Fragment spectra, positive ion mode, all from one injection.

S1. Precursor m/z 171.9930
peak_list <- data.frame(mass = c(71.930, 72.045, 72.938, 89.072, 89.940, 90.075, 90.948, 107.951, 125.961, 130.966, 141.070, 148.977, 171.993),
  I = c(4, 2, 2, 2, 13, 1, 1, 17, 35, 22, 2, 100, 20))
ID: Reads as inorganic or metal-containing ion. Confidence 0.80. Retention 7.0 min.

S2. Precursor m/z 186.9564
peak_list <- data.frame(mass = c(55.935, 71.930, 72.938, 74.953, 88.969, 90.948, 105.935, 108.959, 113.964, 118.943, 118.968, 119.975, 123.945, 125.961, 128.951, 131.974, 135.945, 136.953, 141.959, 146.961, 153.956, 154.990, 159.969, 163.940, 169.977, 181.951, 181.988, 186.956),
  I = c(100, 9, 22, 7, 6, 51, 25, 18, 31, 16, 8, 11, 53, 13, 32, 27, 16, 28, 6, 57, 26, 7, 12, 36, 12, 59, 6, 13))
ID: Reads as inorganic or metal-containing ion. Confidence 0.80. Retention 7.0 min.

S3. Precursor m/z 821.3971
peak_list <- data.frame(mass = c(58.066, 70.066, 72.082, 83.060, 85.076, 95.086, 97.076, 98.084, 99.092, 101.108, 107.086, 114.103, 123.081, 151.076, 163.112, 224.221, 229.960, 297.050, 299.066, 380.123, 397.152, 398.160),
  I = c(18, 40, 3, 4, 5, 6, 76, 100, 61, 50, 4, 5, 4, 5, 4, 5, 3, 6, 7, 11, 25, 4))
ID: Tentatively COC1C=COC2(C)Oc3c(C)c(O)c4c(c3C2=O)C(=O)C(C=NN2CCN(C)CC2)=C(NC(=O)C(C)=CC=CC(C)C(O)C(C)C(O)C(C)C(OC(C)=O)C1C)C4=O (C43H56N4O12, [M+H]+). Confidence 0.65. Retention 7.0 min.
Structure candidates for C43H56N4O12 [M+H]+, most likely first: 65% COC1C=COC2(C)Oc3c(C)c(O)c4c(c3C2=O)C(=O)C(C=NN2CCN(C)CC2)=C(NC(=O)C(C)=CC=CC(C)C(O)C(C)C(O)C(C)C(OC(C)=O)C1C)C4=O | 35% other

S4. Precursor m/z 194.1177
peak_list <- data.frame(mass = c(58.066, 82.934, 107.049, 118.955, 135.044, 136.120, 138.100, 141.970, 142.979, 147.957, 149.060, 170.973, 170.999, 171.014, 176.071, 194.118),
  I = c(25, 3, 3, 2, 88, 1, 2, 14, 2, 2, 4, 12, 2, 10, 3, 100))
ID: Precursor loses C3H9N to 135.044. C11H16NO2+; most likely C11H15NO2 as [M+H]+. No structure assigned. A better scan would help confirm this. Confidence 0.88. Retention 7.1 min.

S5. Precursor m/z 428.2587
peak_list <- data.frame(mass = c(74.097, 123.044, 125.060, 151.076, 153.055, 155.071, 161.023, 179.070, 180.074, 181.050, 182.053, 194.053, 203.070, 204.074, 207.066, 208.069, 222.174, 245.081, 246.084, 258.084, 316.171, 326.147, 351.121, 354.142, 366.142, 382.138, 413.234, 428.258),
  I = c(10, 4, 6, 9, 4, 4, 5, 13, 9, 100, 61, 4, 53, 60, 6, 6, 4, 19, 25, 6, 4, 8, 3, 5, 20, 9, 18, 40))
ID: By mass alone: 151.076 C9H11O2+, 125.060 C7H9O2+. Formula: undetermined. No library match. Retention 7.1 min.

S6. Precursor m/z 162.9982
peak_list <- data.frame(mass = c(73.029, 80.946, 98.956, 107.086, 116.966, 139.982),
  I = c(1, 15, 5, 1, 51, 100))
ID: Reads as inorganic or metal-containing ion. Confidence 0.80. Retention 7.1 min.

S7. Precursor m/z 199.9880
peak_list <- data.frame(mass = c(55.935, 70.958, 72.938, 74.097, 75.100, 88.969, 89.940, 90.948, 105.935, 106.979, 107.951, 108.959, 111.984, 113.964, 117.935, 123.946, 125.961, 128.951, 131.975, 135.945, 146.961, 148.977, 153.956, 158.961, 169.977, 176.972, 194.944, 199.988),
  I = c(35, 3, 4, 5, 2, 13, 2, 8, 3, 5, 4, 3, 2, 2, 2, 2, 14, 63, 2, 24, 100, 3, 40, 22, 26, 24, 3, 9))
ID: Reads as inorganic or metal-containing ion. Confidence 0.80. Retention 7.1 min.

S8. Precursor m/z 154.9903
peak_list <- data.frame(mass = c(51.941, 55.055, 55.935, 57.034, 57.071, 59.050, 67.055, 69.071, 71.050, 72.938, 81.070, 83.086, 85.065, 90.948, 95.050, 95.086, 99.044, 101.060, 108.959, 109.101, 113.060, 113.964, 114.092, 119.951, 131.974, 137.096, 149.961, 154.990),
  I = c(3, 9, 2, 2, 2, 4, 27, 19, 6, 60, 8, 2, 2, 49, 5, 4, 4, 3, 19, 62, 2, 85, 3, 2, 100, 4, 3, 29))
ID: Probably not a sample metabolite as such: iron adduct ion, FeC4H7N2O+. Confidence 0.95. Retention 7.1 min.

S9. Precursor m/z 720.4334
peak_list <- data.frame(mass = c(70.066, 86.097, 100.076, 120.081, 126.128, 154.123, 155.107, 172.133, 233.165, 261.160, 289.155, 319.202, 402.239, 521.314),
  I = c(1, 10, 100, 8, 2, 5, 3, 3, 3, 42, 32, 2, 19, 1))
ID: Fragments: 402.239 C22H32N3O4+, 289.155 C16H21N2O3+, 261.160 C15H21N2O2+, 120.081 C8H10N+, 100.076 C5H10NO+, 86.097 C5H12N+. [M+H]+ of C40H57N5O7; probably Carfilzomib, CC(C)CC(NC(=O)C(CCc1ccccc1)NC(=O)CN1CCOCC1)C(=O)NC(Cc1ccccc1)C(=O)NC(CC(C)C)C(=O)C1(C)CO1 or a near isomer. Class: Polypeptides. Confidence 0.80. Retention 7.2 min.
Structure candidates for C40H57N5O7 [M+H]+, most likely first: 80% Carfilzomib, CC(C)CC(NC(=O)C(CCc1ccccc1)NC(=O)CN1CCOCC1)C(=O)NC(Cc1ccccc1)C(=O)NC(CC(C)C)C(=O)C1(C)CO1 | 20% other

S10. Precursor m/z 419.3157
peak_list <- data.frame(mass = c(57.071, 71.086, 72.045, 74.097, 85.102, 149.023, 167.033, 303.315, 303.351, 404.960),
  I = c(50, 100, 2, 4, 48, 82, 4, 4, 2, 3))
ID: Fragment formulas: 149.023 C8H5O3+, 71.086 C5H11+, 57.071 C4H9+. C26H43O4+; most likely C26H42O4 as [M+H]+. No structure assigned. Class: Benzene and substituted derivatives. Confidence 0.98. Retention 7.2 min.
Structure candidates for C26H42O4 [M+H]+, most likely first: 30% Diisononyl phthalate, CC(C)CCCCCCOC(=O)c1ccccc1C(=O)OCCCCCCC(C)C | 5% Bis(3,5,5-trimethylhexyl) phthalate, CC(CCOC(=O)c1ccccc1C(=O)OCCC(C)CC(C)(C)C)CC(C)(C)C | 3% bis(2,4-dimethylheptyl) benzene-1,2-dicarboxylate, CCCC(C)CC(C)COC(=O)c1ccccc1C(=O)OCC(C)CC(C)CCC | 62% other

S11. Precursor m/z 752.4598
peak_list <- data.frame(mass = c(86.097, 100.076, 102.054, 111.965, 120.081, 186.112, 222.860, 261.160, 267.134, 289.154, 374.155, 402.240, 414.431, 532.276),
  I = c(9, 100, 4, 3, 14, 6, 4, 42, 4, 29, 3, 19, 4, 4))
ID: Tentatively CC(C)CC(NC(=O)C(Cc1ccccc1)NC(=O)C(CC(C)(C)C)NC(=O)C(CCc1ccccc1)NC(=O)CN1CCOCC1)C(=O)C(C)(O)CO or a related isomer (C41H61N5O8, [M+H]+). Confidence 0.52. Retention 7.2 min.

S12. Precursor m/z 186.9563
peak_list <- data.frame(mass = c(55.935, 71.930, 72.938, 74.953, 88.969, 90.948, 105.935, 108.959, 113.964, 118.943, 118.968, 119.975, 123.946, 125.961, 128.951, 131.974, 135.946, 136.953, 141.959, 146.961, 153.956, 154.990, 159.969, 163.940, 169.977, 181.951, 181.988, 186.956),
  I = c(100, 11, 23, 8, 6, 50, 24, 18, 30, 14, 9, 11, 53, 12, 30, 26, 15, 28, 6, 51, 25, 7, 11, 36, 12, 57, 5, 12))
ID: Reads as inorganic or metal-containing ion. Confidence 0.80. Retention 7.2 min.

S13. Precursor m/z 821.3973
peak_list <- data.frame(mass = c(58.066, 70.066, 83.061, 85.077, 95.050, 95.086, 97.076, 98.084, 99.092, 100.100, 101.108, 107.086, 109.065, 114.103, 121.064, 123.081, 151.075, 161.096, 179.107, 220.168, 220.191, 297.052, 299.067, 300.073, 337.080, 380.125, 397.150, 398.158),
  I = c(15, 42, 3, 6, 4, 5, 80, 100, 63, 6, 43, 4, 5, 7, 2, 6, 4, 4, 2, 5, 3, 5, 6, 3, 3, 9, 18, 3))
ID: Main product ions: 101.108 C5H13N2+, 99.092 C5H11N2+, 97.076 C5H9N2+, 70.066 C4H8N+. Tentatively COC1C=COC2(C)Oc3c(C)c(O)c4c(c3C2=O)C(=O)C(C=NN2CCN(C)CC2)=C(NC(=O)C(C)=CC=CC(C)C(O)C(C)C(O)C(C)C(OC(C)=O)C1C)C4=O (C43H56N4O12, [M+H]+). Confidence 0.65. Retention 7.2 min.
Structure candidates for C43H56N4O12 [M+H]+, most likely first: 65% COC1C=COC2(C)Oc3c(C)c(O)c4c(c3C2=O)C(=O)C(C=NN2CCN(C)CC2)=C(NC(=O)C(C)=CC=CC(C)C(O)C(C)C(O)C(C)C(OC(C)=O)C1C)C4=O | 35% other

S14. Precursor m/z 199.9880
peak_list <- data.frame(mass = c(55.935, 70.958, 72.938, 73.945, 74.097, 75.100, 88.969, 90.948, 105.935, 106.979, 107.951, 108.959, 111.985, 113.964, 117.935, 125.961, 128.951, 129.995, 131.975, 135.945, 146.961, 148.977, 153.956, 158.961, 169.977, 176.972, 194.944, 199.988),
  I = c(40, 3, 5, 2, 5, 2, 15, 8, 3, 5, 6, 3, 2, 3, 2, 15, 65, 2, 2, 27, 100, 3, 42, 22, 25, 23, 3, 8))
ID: Reads as inorganic or metal-containing ion. Confidence 0.80. Retention 7.2 min.

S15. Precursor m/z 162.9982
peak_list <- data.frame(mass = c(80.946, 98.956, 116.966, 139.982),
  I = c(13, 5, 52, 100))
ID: Reads as inorganic or metal-containing ion. Confidence 0.80. Retention 7.2 min.

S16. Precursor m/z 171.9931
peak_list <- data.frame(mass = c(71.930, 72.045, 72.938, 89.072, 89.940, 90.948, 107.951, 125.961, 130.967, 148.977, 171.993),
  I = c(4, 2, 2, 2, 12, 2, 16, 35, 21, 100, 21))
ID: Reads as inorganic or metal-containing ion. Confidence 0.80. Retention 7.2 min.

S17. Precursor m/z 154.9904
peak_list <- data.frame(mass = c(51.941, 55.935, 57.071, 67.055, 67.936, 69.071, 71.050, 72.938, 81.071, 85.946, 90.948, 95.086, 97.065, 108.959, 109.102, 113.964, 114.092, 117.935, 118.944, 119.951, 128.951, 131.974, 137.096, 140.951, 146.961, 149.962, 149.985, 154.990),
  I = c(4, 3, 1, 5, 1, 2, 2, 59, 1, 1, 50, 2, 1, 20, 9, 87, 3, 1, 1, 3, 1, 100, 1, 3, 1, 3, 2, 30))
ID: Reads as inorganic or metal-containing ion. Confidence 0.80. Retention 7.3 min.

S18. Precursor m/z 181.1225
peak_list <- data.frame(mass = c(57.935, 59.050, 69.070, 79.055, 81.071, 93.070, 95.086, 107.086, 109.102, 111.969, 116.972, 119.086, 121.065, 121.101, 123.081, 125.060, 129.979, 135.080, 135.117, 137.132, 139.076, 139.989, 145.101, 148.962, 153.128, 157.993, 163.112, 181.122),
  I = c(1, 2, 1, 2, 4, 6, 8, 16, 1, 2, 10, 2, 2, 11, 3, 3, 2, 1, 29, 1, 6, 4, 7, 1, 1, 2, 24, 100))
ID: Precursor loses H2O to 163.112, 2 H2O to 145.101, CH2O2 to 135.117, C2H4O2 to 121.101. Likely Dihydroactinidiolide, CC1(C)CCCC2(C)OC(=O)C=C12 (C11H16O2, [M+H]+). Class: Benzofurans. Confidence 0.82. Retention 7.3 min.
Structure candidates for C11H16O2 [M+H]+, most likely first: 82% Dihydroactinidiolide, CC1(C)CCCC2(C)OC(=O)C=C12 | 18% other

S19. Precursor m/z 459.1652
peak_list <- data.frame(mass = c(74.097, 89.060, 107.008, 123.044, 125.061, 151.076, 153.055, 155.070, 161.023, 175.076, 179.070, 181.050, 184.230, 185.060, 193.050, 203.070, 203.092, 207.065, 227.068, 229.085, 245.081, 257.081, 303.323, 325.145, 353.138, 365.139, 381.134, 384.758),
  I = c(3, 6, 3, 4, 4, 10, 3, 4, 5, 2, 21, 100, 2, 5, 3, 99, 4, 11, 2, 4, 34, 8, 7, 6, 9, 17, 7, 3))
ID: Tentative composition C24H27O9+. Confidence 0.86. Retention 7.3 min.

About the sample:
Mass spectrometer: Q Exactive HF
Preparation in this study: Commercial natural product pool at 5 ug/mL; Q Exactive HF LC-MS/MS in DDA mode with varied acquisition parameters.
Run details: method: DDA, AGC target 5E5; dose: 5 ug/mL; material: commercial natural products pool
Title: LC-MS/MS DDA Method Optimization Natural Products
